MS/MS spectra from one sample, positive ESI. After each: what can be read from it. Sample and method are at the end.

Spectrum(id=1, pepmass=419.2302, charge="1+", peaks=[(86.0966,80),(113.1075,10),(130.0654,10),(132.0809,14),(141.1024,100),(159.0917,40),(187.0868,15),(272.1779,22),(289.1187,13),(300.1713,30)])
[M+H]+ of C21H30N4O5; a weak lead is CC(C)CC(N)C(=O)NC(Cc1c[nH]c2ccccc12)C(=O)NC(C(=O)O)C(C)O or something close to it. Eluted at 3.8 min.
Annotated peaks: m/z 86.0966 C5H12N+; m/z 113.1075 C6H13N2+; m/z 130.0654 C9H8N+; m/z 132.0809 C9H10N+; m/z 141.1024 C7H13N2O+; m/z 159.0917 C10H11N2+; m/z 187.0868 C11H11N2O+; m/z 272.1779 C18H24O2+•; m/z 289.1187 C15H17N2O4+; m/z 300.1713 C17H22N3O2+
Possible structures for C21H30N4O5 [M+H]+ (probability): 6% CCC(C)C(N)C(=O)NC(Cc1c[nH]c2ccccc12)C(=O)NC(C(=O)O)C(C)O; 5% CC(C)CC(N)C(=O)NC(Cc1c[nH]c2ccccc12)C(=O)NC(C(=O)O)C(C)O; 89% none of these

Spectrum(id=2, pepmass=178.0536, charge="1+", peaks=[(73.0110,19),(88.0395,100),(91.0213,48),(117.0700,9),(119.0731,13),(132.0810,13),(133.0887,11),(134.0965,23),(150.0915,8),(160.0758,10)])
[M+H]+ of C6H11NO3S; best candidate, uncertain: 2-amino-3-prop-2-enylsulfinylpropanoic acid, C=CC[S+]([O-])CC(N)C(=O)O. Eluted at 3.8 min.
Annotated peaks: m/z 73.0110 C3H5S+; m/z 88.0395 C3H6NO2+; m/z 91.0213 C3H7OS+
Possible structures for C6H11NO3S [M+H]+ (probability): 56% 2-amino-3-prop-2-enylsulfinylpropanoic acid, C=CC[S+]([O-])CC(N)C(=O)O; 13% S-(1-Propenyl)-cysteine sulfoxide, CC=C[S+]([O-])CC(N)C(=O)O; 8% 5-methyl-1-oxido-1,4-thiazinan-1-ium-3-carboxylic acid, CC1C[S+]([O-])CC(C(=O)O)N1; 23% none of these

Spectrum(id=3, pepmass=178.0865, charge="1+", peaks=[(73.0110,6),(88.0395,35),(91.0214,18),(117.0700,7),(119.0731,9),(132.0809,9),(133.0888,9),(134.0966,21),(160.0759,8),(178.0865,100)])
Tentative composition C10H12NO2+. Eluted at 3.8 min.
Annotated peaks: m/z 88.0395 C3H6NO2+; m/z 117.0700 C9H9+; m/z 119.0731 C8H9N+•; m/z 132.0809 C9H10N+; m/z 134.0966 C9H12N+; m/z 160.0759 C10H10NO+; m/z 178.0865 C10H12NO2+ precursor

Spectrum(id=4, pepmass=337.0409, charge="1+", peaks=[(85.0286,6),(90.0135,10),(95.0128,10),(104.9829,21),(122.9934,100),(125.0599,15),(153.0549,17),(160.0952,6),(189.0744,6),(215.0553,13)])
By mass alone: 125.0599 C7H9O2+, 95.0128 C5H3O2+, 85.0286 C4H5O2+. No confident formula. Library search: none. Eluted at 3.8 min.

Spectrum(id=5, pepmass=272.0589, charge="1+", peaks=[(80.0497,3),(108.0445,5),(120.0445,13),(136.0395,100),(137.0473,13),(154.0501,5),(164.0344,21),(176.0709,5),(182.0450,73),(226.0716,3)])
Tentative formulas, best first: C11H14NO5S+ (score 0.85, explains 92%). Top candidate: [M+H]+ of C11H13NO5S. Under C11H14NO5S+: peaks explained: 182.0450 C8H8NO4+, 176.0709 C10H10NO2+, 164.0344 C8H6NO3+, 154.0501 C7H8NO3+, 136.0395 C7H6NO2+, 120.0445 C7H6NO+, 108.0445 C6H6NO+. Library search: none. Eluted at 3.8 min.

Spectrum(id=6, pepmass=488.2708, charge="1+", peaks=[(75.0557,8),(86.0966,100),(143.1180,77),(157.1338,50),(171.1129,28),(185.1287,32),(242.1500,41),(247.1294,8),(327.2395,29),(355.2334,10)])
By mass alone: 171.1129 C8H15N2O2+, 157.1338 C8H17N2O+, 143.1180 C7H15N2O+, 86.0966 C5H12N+, 75.0557 C2H7N2O+. Possible markers: 86.0966 (leucine or isoleucine immonium). No confident formula. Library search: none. Eluted at 3.8 min.

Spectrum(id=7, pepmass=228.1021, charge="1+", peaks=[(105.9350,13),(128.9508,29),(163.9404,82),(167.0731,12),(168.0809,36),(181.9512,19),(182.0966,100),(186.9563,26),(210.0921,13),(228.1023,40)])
Tentative composition C14H14NO2+. This ion alone may not settle the call. Eluted at 3.8 min.

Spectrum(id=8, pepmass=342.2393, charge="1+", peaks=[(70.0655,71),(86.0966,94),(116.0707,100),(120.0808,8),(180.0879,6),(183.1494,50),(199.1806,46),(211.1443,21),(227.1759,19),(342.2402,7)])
[M+H]+ of C17H31N3O4; a weak lead is Ile-Ile-Pro, CCC(C)C(N)C(=O)NC(C(=O)N1CCCC1C(=O)O)C(C)CC or something close to it. Eluted at 3.8 min.
Annotated peaks: m/z 70.0655 C4H8N+; m/z 86.0966 C5H12N+; m/z 116.0707 C5H10NO2+; m/z 120.0808 C8H10N+; m/z 183.1494 C10H19N2O+; m/z 199.1806 C11H23N2O+; m/z 211.1443 C11H19N2O2+; m/z 227.1759 C12H23N2O2+; m/z 342.2402 C17H32N3O4+ precursor
Possible structures for C17H31N3O4 [M+H]+ (probability): 25% Ile-Ile-Pro, CCC(C)C(N)C(=O)NC(C(=O)N1CCCC1C(=O)O)C(C)CC; 8% Ile-Leu-Pro, CCC(C)C(N)C(=O)NC(CC(C)C)C(=O)N1CCCC1C(=O)O; 5% Leu-Ile-Pro, CCC(C)C(NC(=O)C(N)CC(C)C)C(=O)N1CCCC1C(=O)O; 5% Leu-Leu-Pro, CC(C)CC(N)C(=O)NC(CC(C)C)C(=O)N1CCCC1C(=O)O; 57% none of these

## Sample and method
Acquired on: Q Exactive
Method: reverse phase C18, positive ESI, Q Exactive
Extract: methanol-water 1:1
Material: Onions
Project: Burger ingredients common human diet
Keywords: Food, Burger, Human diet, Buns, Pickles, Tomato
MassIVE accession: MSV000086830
